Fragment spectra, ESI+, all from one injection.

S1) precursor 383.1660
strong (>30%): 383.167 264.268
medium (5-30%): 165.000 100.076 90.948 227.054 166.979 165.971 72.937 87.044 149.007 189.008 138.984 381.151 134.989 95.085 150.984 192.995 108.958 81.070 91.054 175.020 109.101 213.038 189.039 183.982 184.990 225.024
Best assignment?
Likely iron adduct ion: FeC14H35N2O4S+. tR 5.7 min.

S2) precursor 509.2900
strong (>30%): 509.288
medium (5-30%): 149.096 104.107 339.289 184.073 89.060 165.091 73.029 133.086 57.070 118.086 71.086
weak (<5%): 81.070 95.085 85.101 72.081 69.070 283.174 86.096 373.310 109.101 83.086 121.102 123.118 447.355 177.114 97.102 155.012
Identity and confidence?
Fragments with one fitting formula: 118.086 C5H12NO2+, 109.101 C8H13+, 104.107 C5H14NO+, 97.102 C7H13+, 95.085 C7H11+, 89.060 C4H9O2+, 86.096 C5H12N+, 85.101 C6H13+, 83.086 C6H11+, 81.070 C6H9+, 73.029 C3H5O2+, 72.081 C4H10N+, 71.086 C5H11+, 69.070 C5H9+, 57.070 C4H9+. Possible markers: 104.107 (choline), 89.060 (polyethylene glycol unit). tR 5.7 min.

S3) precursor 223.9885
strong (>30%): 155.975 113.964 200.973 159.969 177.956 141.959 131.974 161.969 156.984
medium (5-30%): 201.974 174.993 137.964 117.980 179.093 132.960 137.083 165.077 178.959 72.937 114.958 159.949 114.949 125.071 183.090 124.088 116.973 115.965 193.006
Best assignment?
Likely inorganic or metal-containing ion. tR 5.7 min.

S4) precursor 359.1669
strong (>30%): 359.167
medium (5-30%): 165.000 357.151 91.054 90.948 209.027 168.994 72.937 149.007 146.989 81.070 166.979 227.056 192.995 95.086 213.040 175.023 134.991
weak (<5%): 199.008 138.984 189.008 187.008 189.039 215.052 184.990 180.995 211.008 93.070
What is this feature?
Likely iron adduct ion: FeC17H34NOCl+. This scan alone may not settle the call. tR 5.7 min.

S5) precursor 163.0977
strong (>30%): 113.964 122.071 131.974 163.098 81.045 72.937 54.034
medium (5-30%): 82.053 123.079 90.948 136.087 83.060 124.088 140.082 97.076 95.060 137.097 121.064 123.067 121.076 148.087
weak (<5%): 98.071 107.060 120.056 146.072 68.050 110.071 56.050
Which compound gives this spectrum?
The ion is C8H11N4+. tR 5.7 min.
Fragment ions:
m/z 163.098 C8H11N4+ (precursor)
m/z 146.072 C8H8N3+ (loss of NH3)
m/z 136.087 C7H10N3+ (loss of HCN)
m/z 124.088 C6H10N3+ (loss of C2HN)
m/z 123.079 C6H9N3+•
m/z 123.067 C5H7N4+ (loss of C3H4)
m/z 122.071 C6H8N3+ (loss of C2H3N)
m/z 121.076 C7H9N2+ (loss of CH2N2)
m/z 120.056 C6H6N3+ (loss of C2H5N)
m/z 107.060 C6H7N2+ (loss of C2H4N2)
m/z 98.071 C4H8N3+ (loss of C4H3N)
m/z 97.076 C5H9N2+ (loss of C3H2N2)
m/z 95.060 C5H7N2+ (loss of C3H4N2)
m/z 83.060 C4H7N2+ (loss of C4H4N2)
m/z 81.045 C4H5N2+ (loss of C4H6N2)
m/z 68.050 C4H6N+ (loss of C4H5N3)
m/z 54.034 C3H4N+

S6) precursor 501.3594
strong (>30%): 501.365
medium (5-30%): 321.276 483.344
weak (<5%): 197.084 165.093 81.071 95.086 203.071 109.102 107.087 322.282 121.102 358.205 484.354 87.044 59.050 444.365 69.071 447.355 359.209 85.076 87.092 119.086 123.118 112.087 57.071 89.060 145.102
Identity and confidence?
Fragments with one fitting formula: 121.102 C9H13+, 119.086 C9H11+, 109.102 C8H13+, 107.087 C8H11+, 95.086 C7H11+, 89.060 C4H9O2+, 87.092 C4H11N2+, 87.044 C4H7O2+, 85.076 C4H9N2+, 81.071 C6H9+, 69.071 C5H9+, 59.050 C3H7O+, 57.071 C4H9+. tR 5.7 min.

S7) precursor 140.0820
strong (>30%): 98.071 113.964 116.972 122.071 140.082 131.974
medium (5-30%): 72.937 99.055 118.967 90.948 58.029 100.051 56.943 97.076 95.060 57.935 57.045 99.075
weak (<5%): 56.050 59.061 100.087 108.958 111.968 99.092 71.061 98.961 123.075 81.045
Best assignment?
C6H10N3O+; most likely C6H9N3O as [M+H]+. No structure assigned. tR 5.7 min.

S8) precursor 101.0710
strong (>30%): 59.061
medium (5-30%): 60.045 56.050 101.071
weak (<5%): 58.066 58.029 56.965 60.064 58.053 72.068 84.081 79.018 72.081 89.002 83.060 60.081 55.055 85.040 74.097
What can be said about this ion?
C4H9N2O+; most likely C4H8N2O as [M+H]+. No structure assigned. tR 5.7 min.
Fragment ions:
m/z 101.071 C4H9N2O+ (precursor)
m/z 60.045 C2H6NO+ (loss of C2H3N)
m/z 59.061 C2H7N2+ (loss of C2H2O)
m/z 56.050 C3H6N+ (loss of CH3NO)

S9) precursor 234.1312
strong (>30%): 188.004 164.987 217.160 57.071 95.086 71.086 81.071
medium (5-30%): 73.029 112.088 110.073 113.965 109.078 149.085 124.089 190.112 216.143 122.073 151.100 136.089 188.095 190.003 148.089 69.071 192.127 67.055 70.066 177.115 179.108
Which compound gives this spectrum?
Fragments with one fitting formula: 95.086 C7H11+, 81.071 C6H9+, 71.086 C5H11+, 70.066 C4H8N+, 69.071 C5H9+, 67.055 C5H7+, 57.071 C4H9+. tR 5.7 min.

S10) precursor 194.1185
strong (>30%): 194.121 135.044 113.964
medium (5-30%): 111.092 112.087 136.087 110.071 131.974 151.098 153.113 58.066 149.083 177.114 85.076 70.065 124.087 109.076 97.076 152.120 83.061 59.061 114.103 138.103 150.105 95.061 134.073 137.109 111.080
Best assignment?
Neutral losses: C3H9N to 135.044. Fragments with one fitting formula: 85.076 C4H9N2+, 70.065 C4H8N+, 59.061 C2H7N2+, 58.066 C3H8N+. Possible markers: 70.065 (proline immonium). tR 5.7 min.

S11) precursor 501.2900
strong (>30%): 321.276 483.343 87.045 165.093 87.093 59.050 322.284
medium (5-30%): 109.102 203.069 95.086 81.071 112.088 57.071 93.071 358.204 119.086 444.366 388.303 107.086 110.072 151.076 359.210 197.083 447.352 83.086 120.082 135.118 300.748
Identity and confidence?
Fragments with one fitting formula: 151.076 C9H11O2+, 135.118 C10H15+, 120.082 C8H10N+, 119.086 C9H11+, 107.086 C8H11+, 95.086 C7H11+, 93.071 C7H9+, 87.093 C4H11N2+, 87.045 C4H7O2+, 83.086 C6H11+, 81.071 C6H9+, 59.050 C3H7O+, 57.071 C4H9+. tR 5.7 min.

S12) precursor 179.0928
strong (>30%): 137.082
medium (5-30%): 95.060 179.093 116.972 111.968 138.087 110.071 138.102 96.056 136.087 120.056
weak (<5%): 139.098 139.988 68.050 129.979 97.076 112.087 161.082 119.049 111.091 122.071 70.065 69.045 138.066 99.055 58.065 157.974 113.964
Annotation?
C8H11N4O+; most likely C8H10N4O as [M+H]+. No structure assigned. tR 5.7 min.
Fragment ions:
m/z 179.093 C8H11N4O+ (precursor)
m/z 137.082 C6H9N4+ (loss of C2H2O)
m/z 136.087 C7H10N3+ (loss of HNCO)
m/z 120.056 C6H6N3+ (loss of C2H5NO)
m/z 110.071 C5H8N3+ (loss of C3H3NO)
m/z 97.076 C5H9N2+ (loss of C3H2N2O)
m/z 96.056 C4H6N3+ (loss of C4H5NO)
m/z 95.060 C5H7N2+ (loss of C3H4N2O)
m/z 68.050 C4H6N+

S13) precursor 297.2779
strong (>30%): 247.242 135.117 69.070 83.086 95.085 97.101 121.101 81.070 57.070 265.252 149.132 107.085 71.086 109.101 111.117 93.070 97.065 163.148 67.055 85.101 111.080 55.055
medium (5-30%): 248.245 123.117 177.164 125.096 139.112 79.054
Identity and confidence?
A weak lead: FA 18:1 methyl ester, C19H36O2, [M+H]+. tR 5.7 min.
Fragment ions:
m/z 265.252 C18H33O+ (loss of CH4O)
m/z 247.242 C18H31+ (loss of CH6O2)
m/z 163.148 C12H19+
m/z 149.132 C11H17+
m/z 139.112 C9H15O+
m/z 135.117 C10H15+
m/z 125.096 C8H13O+
m/z 123.117 C9H15+
m/z 121.101 C9H13+
m/z 111.117 C8H15+
m/z 111.080 C7H11O+
m/z 109.101 C8H13+
m/z 107.085 C8H11+
m/z 97.101 C7H13+
m/z 97.065 C6H9O+
m/z 95.085 C7H11+
m/z 93.070 C7H9+
m/z 85.101 C6H13+
m/z 83.086 C6H11+
m/z 81.070 C6H9+
m/z 79.054 C6H7+
m/z 71.086 C5H11+
m/z 69.070 C5H9+
m/z 67.055 C5H7+
m/z 57.070 C4H9+
m/z 55.055 C4H7+

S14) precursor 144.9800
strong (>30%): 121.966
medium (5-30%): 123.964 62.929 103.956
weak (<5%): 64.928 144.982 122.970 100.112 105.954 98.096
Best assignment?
Likely inorganic or metal-containing ion. tR 5.8 min.

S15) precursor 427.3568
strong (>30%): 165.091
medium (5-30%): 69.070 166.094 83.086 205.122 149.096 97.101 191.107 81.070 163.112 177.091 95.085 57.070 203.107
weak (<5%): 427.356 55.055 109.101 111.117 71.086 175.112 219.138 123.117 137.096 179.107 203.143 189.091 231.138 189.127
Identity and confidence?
C29H47O2+; most likely C29H46O2 as [M+H]+. No structure assigned. tR 5.8 min.
Chance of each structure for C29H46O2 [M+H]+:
0.49 CC(C)=CCCC(C)=CCCC(C)CCCC1(C)CCc2c(C)c(O)c(C)c(C)c2O1
0.51 not listed
Fragment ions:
m/z 427.356 C29H47O2+ (precursor)
m/z 205.122 C13H17O2+
m/z 203.107 C13H15O2+
m/z 191.107 C12H15O2+
m/z 177.091 C11H13O2+
m/z 165.091 C10H13O2+
m/z 163.112 C11H15O+
m/z 149.096 C10H13O+
m/z 109.101 C8H13+
m/z 97.101 C7H13+
m/z 95.085 C7H11+
m/z 83.086 C6H11+
m/z 81.070 C6H9+
m/z 69.070 C5H9+
m/z 57.070 C4H9+
m/z 55.055 C4H7+

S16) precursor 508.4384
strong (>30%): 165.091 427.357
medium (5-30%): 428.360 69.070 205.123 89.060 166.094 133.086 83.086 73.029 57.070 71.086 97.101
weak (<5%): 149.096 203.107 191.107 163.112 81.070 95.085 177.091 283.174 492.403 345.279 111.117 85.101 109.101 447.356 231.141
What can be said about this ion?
Best ion formula, uncertain: C31H58NO4+. tR 5.8 min.
Fragment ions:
m/z 427.357 C29H47O2+ (loss of C2H11NO2)
m/z 205.123 C13H17O2+
m/z 203.107 C13H15O2+
m/z 191.107 C12H15O2+
m/z 165.091 C10H13O2+
m/z 163.112 C11H15O+
m/z 149.096 C10H13O+
m/z 97.101 C7H13+
m/z 95.085 C7H11+
m/z 83.086 C6H11+
m/z 81.070 C6H9+
m/z 73.029 C3H5O2+
m/z 71.086 C5H11+
m/z 69.070 C5H9+
m/z 57.070 C4H9+

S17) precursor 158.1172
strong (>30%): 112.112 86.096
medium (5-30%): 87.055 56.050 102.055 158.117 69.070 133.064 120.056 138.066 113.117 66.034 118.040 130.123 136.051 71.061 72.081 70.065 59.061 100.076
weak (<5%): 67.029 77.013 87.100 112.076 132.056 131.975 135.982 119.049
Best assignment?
C8H16NO2+; most likely C8H15NO2 as [M+H]+. No structure assigned. tR 5.8 min.
Chance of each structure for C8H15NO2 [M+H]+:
0.19 2-methyl-4-(2-methylpropyl)-1,3-oxazolidin-5-one, CC(C)CC1NC(C)OC1=O
0.81 not listed
Fragment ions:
m/z 158.117 C8H16NO2+ (precursor)
m/z 130.123 C7H16NO+ (loss of CO)
m/z 112.112 C7H14N+ (loss of CH2O2)
m/z 102.055 C4H8NO2+ (loss of C4H8)
m/z 100.076 C5H10NO+ (loss of C3H6O)
m/z 86.096 C5H12N+ (loss of C3H4O2)
m/z 72.081 C4H10N+ (loss of C4H6O2)
m/z 70.065 C4H8N+ (loss of C4H8O2)
m/z 69.070 C5H9+ (loss of C3H7NO2)
m/z 66.034 C4H4N+ (loss of C4H12O2)
m/z 56.050 C3H6N+

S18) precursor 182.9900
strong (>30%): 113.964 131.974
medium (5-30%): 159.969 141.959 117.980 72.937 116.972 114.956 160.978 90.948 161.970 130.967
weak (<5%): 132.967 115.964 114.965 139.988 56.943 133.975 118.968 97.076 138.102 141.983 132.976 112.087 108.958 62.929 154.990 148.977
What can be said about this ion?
Likely inorganic or metal-containing ion. tR 5.8 min.

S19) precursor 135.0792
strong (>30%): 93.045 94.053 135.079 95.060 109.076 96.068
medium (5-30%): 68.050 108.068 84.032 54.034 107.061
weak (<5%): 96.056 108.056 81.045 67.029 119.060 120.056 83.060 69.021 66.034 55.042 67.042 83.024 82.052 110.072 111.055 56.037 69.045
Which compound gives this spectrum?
Neutral losses: HCN to 108.068. Fragments with one fitting formula: 107.061 C6H7N2+, 95.060 C5H7N2+, 93.045 C5H5N2+, 68.050 C4H6N+. tR 5.8 min.

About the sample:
Species: Mus musculus
Mass spectrometer: Q Exactive
Run details: genotype: Ldlr knockout; treatment: air (control); method: RPLC positive mode Q Exactive; time: age 12 weeks; material: feces; medium: high-fat diet; health: healthy
Data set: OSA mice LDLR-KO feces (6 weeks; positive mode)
